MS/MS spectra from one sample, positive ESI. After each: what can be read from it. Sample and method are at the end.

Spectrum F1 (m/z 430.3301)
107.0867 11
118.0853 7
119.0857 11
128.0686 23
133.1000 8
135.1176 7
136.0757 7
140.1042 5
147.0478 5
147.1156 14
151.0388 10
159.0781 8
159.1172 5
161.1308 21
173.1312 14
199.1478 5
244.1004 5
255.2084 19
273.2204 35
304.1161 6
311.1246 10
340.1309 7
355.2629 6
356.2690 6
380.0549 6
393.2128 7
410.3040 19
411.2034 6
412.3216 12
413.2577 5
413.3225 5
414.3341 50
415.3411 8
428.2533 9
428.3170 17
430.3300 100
Tentative composition C27H44NO3+. This scan alone may not settle the call. Retention time: 182 s.

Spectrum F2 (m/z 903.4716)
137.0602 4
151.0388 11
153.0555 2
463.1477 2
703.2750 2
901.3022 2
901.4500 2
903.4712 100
By mass alone: 153.0555 C8H9O3+, 137.0602 C8H9O2+. Retention time: 227 s.

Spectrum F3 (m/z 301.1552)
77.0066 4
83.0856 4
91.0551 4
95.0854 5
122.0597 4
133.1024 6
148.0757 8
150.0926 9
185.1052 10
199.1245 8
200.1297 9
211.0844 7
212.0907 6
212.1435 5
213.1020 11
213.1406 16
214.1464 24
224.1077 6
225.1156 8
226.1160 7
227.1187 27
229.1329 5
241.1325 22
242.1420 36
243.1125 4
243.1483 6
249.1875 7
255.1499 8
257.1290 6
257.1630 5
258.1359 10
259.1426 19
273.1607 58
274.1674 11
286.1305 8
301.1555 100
Losses from the precursor: CO to 273.1607, CH2O2 to 255.1499. Ion C17H21N2O3+, likely [M+H]+ of C17H20N2O3; structure open. Retention time: 194 s.

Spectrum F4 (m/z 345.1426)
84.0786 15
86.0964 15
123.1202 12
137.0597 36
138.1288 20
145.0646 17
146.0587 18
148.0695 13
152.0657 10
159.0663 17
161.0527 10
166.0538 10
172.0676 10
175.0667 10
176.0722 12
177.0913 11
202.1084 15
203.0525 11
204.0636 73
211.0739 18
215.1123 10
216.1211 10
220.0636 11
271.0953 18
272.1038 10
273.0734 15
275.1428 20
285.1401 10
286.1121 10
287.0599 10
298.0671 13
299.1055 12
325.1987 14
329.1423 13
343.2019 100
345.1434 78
Tentative composition C16H22N2NaO5+. This scan alone may not settle the call. Retention time: 156 s.

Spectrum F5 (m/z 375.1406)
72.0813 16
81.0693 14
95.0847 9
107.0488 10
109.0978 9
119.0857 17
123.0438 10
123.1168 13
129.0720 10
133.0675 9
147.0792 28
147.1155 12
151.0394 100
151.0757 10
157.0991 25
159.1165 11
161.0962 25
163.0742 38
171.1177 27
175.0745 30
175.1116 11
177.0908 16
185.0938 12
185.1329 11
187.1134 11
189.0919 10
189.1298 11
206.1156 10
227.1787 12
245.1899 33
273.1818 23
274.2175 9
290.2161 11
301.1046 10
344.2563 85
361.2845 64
By mass alone: 171.1177 C13H15+, 159.1165 C12H15+, 123.1168 C9H15+, 119.0857 C9H11+, 81.0693 C6H9+, 72.0813 C4H10N+. Retention time: 197 s.

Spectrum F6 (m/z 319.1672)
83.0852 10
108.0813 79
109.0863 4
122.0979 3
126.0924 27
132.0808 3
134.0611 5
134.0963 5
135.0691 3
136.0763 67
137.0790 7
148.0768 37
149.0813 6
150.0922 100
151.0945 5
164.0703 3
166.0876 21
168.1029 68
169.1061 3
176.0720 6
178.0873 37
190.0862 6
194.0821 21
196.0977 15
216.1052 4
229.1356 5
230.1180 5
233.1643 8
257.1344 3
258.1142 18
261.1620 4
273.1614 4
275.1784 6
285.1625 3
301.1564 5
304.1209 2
Tentative composition C17H23N2O4+. Retention time: 172 s.

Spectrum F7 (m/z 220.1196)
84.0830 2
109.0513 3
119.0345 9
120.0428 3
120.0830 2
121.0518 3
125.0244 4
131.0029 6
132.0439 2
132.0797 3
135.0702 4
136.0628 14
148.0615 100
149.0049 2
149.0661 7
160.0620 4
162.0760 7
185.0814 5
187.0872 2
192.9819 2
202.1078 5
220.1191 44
Tentatively Zeatin, CC(=CCNc1nc[nH]c2ncnc1-2)CO or a related isomer (C10H13N5O, [M+H]+). This scan alone may not settle the call. Retention time: 21 s.
Possible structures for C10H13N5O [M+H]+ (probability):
  Zeatin, CC(=CCNc1nc[nH]c2ncnc1-2)CO 47%
  CC1(C)OC1CNc1ncnc2nc[nH]c12 (in silico) 6%
  3-ethyl-1-(7H-purin-6-yl)azetidin-3-ol, CCC1(O)CN(c2ncnc3nc[nH]c23)C1 3%
  none of these 44%

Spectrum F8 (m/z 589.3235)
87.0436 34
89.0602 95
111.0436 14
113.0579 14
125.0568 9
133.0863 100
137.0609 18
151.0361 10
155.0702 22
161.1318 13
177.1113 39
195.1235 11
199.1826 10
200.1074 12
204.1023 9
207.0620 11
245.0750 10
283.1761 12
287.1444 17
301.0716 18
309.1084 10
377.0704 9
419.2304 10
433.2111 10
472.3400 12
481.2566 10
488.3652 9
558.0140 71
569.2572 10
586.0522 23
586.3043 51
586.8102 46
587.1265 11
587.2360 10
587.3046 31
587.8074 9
Tentative composition C29H49O12+. Retention time: 165 s.

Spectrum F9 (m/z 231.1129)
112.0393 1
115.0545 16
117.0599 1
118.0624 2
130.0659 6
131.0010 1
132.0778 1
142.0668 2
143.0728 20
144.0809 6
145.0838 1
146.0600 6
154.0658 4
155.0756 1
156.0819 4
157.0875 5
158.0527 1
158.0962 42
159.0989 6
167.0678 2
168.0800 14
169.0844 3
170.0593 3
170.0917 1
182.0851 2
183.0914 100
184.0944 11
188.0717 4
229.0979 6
Likely Tetrahydroharman-3-carboxylic acid, CC1NC(C(=O)O)Cc2c1[nH]c1ccccc21 (C13H14N2O2, [M+H]+). Retention time: 144 s.
Possible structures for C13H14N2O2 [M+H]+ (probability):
  Tetrahydroharman-3-carboxylic acid, CC1NC(C(=O)O)Cc2c1[nH]c1ccccc21 75%
  CC1NCC(C(=O)O)c2c1[nH]c1ccccc21 7%
  none of these 18%

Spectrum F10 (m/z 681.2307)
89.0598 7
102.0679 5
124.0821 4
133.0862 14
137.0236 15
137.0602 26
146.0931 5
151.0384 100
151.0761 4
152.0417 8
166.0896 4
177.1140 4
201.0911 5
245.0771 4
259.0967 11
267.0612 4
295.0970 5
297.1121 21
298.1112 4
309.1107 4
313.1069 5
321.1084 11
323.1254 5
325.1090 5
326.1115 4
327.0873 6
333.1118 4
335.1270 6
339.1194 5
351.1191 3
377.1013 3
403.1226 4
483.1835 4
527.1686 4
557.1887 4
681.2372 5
By mass alone: 137.0602 C8H9O2+, 133.0862 C6H13O3+, 89.0598 C4H9O2+. Retention time: 199 s.

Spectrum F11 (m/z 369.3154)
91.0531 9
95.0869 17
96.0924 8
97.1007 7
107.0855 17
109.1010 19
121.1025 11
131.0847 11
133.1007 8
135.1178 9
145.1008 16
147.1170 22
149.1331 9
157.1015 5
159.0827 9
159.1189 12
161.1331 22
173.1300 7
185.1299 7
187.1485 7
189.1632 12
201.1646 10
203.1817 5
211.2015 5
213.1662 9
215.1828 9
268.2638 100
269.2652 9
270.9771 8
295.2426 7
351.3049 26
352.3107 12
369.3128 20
Losses from the precursor: H2O to 351.3049. Tentative composition C26H41O+. Retention time: 249 s.

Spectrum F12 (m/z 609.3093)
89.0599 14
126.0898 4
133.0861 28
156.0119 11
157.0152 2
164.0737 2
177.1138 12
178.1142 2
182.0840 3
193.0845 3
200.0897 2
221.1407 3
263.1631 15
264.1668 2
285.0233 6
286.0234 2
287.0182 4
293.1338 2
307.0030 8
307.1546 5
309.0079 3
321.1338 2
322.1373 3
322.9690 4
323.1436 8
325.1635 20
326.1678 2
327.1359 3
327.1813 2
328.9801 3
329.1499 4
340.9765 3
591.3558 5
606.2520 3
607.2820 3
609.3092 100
By mass alone: 133.0861 C6H13O3+, 89.0599 C4H9O2+. Retention time: 157 s.

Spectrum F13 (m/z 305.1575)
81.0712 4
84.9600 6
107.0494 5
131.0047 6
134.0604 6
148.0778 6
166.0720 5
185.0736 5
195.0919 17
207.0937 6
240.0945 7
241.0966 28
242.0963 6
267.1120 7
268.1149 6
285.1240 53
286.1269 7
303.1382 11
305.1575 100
The ion is C12H26NaO7+. Another ion of the same compound would help confirm this. Some main peaks are unassigned, so the spectrum may be mixed. Retention time: 139 s.

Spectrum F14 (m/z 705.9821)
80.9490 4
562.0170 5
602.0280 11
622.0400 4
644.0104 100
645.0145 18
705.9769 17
Not annotated. Retention time: 93 s.

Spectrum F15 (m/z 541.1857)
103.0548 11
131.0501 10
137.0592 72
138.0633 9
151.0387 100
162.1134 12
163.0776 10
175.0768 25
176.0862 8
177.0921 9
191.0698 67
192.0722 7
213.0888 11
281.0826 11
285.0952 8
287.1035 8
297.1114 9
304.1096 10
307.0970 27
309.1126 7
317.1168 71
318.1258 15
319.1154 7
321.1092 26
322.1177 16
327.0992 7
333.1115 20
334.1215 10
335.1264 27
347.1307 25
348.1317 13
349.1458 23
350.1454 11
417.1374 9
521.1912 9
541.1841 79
Tentative composition C30H30NaO8+. Another ion of the same compound would help confirm this. Retention time: 226 s.

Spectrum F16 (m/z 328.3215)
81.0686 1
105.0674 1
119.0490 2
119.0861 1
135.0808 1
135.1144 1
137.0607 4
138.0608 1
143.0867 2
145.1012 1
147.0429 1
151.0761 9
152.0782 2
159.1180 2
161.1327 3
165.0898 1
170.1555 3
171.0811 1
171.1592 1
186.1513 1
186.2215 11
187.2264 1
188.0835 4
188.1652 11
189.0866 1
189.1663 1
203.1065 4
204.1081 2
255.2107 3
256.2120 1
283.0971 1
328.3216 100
The ion is C20H42NO2+. This scan alone may not settle the call. Retention time: 227 s.
